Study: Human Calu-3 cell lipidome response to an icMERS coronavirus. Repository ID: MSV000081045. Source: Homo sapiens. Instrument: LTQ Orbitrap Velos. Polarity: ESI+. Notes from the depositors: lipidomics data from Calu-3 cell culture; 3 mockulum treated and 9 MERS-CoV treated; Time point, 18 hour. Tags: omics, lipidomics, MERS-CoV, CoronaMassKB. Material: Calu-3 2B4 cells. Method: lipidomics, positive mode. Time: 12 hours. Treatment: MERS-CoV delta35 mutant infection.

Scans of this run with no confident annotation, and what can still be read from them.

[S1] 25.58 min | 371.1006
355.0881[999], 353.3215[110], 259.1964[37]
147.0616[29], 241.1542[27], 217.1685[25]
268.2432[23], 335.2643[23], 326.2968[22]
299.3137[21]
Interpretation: Likely siloxane background ion. A better scan would help confirm this. Estimated probability 0.93.

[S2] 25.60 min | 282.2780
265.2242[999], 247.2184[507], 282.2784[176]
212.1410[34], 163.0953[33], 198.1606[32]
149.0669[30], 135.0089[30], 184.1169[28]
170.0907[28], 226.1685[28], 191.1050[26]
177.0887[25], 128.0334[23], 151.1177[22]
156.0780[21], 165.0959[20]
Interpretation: The ion is C18H36NO+. A better scan would help confirm this. Some main peaks are unassigned, so the spectrum may be mixed.

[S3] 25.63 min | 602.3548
602.3550[999] C34H49N3NaO5+ (precursor), 166.0222[208] C4H5N3NaO3+, 384.1888[192] C19H27N3NaO4+
219.1741[143] C15H23O+ (piece *Cc1cc(C(C)(C)C)c(O)c(C(C)(C)C)c1), 241.1560[21] C15H22NaO+, 211.0963[7]
320.2254[6]
Interpretation: [M+Na]+ of C34H49N3O5, probably Cn1c(=O)n(Cc2cc(C(C)(C)C)c(O)c(C(C)(C)C)c2)c(=O)n(Cc2cc(C(C)(C)C)c(O)c(C(C)(C)C)c2)c1=O. Estimated probability 0.77.
Structure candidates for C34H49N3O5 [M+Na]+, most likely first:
  77% Cn1c(=O)n(Cc2cc(C(C)(C)C)c(O)c(C(C)(C)C)c2)c(=O)n(Cc2cc(C(C)(C)C)c(O)c(C(C)(C)C)c2)c1=O
  23% none of these
